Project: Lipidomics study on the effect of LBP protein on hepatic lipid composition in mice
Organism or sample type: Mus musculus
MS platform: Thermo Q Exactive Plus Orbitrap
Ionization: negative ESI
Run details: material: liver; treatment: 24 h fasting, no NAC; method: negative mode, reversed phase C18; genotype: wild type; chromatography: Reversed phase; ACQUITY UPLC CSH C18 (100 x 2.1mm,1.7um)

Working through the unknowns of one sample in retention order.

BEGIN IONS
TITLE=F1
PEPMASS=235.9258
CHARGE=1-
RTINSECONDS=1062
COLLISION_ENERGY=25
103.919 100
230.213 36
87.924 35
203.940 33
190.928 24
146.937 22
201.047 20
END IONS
Reads as inorganic or metal-containing ion. Estimated probability 0.80. The spectrum may be mixed.

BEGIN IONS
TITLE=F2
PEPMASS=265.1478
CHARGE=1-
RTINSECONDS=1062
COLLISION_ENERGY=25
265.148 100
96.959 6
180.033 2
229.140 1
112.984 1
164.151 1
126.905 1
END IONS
Tentative composition C12H25O4S-.

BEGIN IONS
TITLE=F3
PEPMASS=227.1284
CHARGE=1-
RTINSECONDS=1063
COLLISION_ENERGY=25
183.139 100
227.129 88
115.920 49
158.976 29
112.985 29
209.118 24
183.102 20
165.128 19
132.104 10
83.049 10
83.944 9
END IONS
Peaks explained: 209.118 C12H17O3-, 183.139 C11H19O2-, 183.102 C10H15O3-. A weak lead: FA 12:2;O2, C12H20O4, [M-H]-. Estimated probability 0.53. The spectrum may be mixed.

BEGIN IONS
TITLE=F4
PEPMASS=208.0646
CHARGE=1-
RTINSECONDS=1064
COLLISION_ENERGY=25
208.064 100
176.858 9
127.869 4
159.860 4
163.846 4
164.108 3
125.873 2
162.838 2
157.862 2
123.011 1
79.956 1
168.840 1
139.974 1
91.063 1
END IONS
Reads as inorganic or metal-containing ion. Estimated probability 0.80.

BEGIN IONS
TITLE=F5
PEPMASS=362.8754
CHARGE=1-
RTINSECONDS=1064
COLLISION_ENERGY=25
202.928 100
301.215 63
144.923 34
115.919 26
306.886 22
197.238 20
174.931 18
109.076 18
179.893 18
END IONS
Reads as inorganic or metal-containing ion. Estimated probability 0.80.

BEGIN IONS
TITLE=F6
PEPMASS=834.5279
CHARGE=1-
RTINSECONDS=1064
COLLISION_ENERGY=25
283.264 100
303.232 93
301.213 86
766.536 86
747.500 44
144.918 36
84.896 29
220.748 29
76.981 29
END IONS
Tentative composition C46H77NO10P-.

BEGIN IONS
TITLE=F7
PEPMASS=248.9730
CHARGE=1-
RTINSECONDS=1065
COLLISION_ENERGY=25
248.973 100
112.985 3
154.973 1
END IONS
Reads as inorganic or metal-containing ion. This scan alone may not settle the call. Estimated probability 0.78.

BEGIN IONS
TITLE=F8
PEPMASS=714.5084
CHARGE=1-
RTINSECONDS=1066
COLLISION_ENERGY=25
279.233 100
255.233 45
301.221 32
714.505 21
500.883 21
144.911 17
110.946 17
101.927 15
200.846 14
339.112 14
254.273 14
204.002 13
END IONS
C39H73NO8P-; most likely C39H74NO8P as [M-H]-. No structure assigned. Likely class: Glycerophospholipids. This scan alone may not settle the call. Estimated probability 0.92.

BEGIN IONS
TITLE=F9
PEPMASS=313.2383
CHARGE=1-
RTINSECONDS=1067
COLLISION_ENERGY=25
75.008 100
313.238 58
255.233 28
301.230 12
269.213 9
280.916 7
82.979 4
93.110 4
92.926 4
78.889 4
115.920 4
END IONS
Fragments: 269.213 C16H29O3-, 255.233 C16H31O2-. C18H33O4-; most likely C18H34O4 as [M-H]-. No structure assigned.

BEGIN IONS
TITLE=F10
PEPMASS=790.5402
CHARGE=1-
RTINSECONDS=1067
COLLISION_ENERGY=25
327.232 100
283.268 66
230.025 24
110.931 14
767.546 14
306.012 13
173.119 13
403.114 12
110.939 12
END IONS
Likely the lipid PE 40:6 (C45H78NO8P, [M-H]-).

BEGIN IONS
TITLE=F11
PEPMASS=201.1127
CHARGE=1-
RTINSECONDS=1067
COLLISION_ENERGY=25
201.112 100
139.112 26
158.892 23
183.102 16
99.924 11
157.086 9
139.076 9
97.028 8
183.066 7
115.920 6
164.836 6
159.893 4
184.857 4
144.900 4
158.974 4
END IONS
Peaks explained: 183.102 C10H15O3-, 139.112 C9H15O-. Ion formula C10H17O4-; adduct and structure open. The spectrum may be mixed.

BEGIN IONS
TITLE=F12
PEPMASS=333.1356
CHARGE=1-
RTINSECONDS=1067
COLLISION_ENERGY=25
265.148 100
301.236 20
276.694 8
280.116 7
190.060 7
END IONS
Likely Dodecyl sulfate, CCCCCCCCCCCCOS(=O)(=O)O or a close isomer (C12H26O4S, [M-H+HCOONa]-). This ion alone may not settle the call. Estimated probability 0.79.

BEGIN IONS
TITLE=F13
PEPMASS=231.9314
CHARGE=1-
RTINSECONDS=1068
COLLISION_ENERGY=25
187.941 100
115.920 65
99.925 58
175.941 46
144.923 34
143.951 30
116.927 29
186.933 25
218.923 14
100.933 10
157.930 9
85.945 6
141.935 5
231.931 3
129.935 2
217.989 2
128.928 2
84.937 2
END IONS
Reads as inorganic or metal-containing ion. Estimated probability 0.80.

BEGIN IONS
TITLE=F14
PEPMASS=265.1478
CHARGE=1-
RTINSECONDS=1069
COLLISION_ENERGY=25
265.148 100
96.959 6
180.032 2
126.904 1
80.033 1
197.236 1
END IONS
Tentative composition C12H25O4S-. Estimated probability 0.52.
Possible structures for C12H26O4S [M-H]- (probability): 0.30 Dodecyl sulfate, CCCCCCCCCCCCOS(=O)(=O)O; 0.70 not listed

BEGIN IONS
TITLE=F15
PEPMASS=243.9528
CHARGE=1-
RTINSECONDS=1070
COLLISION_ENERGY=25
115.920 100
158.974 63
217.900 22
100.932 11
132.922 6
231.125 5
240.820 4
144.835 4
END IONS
Reads as inorganic or metal-containing ion. Estimated probability 0.80.

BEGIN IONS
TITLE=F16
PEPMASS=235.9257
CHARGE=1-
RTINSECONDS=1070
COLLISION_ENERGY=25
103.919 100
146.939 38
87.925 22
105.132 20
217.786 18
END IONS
Reads as inorganic or metal-containing ion. Estimated probability 0.65. The spectrum may be mixed.

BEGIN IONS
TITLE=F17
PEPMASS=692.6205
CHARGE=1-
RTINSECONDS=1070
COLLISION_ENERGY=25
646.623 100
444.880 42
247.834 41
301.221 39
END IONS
Ion formula C43H82NO5-; adduct and structure open. This scan alone may not settle the call. Much of the strong signal is not assigned to this ion.

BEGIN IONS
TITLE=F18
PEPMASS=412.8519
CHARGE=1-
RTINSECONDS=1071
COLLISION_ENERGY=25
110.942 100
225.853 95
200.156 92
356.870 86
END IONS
Reads as inorganic or metal-containing ion. Estimated probability 0.65.

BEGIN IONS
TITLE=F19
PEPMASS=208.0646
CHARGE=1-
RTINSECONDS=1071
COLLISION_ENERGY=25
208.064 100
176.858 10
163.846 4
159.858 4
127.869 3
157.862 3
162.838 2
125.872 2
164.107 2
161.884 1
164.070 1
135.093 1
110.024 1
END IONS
Reads as inorganic or metal-containing ion. Estimated probability 0.80.

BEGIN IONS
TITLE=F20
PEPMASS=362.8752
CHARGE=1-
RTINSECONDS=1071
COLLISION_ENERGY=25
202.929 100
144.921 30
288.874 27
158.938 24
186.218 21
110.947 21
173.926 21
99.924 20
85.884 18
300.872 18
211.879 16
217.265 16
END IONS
Reads as inorganic or metal-containing ion. Estimated probability 0.65.

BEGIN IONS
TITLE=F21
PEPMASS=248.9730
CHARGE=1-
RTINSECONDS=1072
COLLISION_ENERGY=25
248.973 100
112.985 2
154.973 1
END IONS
Reads as inorganic or metal-containing ion. This scan alone may not settle the call. Estimated probability 0.78.

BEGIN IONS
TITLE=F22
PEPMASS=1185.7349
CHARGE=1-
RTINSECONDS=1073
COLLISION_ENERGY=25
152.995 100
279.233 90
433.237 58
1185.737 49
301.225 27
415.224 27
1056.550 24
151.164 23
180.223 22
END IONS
Fragments: 279.233 C18H31O2-, 152.995 C3H6O5P-. C63H111O16P2-; most likely C63H112O16P2 as [M-H]-. No structure assigned. Estimated probability 0.71.
Possible structures for C63H112O16P2 [M-H]- (probability): 0.30 CCCCCC=CCC=CCCCCCCCC(=O)OCC(O)COP(=O)(O)OCC(O)COP(=O)(O)OCC(COC(=O)CCCCCCCC=CCC=CCCCCC)OC(=O)CCCCCCCC=CCC=CCCCCC; 0.15 1,2,2'-trilinoleoyl-,1'-monolysocardiolipin, CCCCCC=CCC=CCCCCCCCC(=O)OCC(COP(=O)(O)OCC(O)COP(=O)(O)OCC(CO)OC(=O)CCCCCCCC=CCC=CCCCCC)OC(=O)CCCCCCCC=CCC=CCCCCC; 0.55 not listed
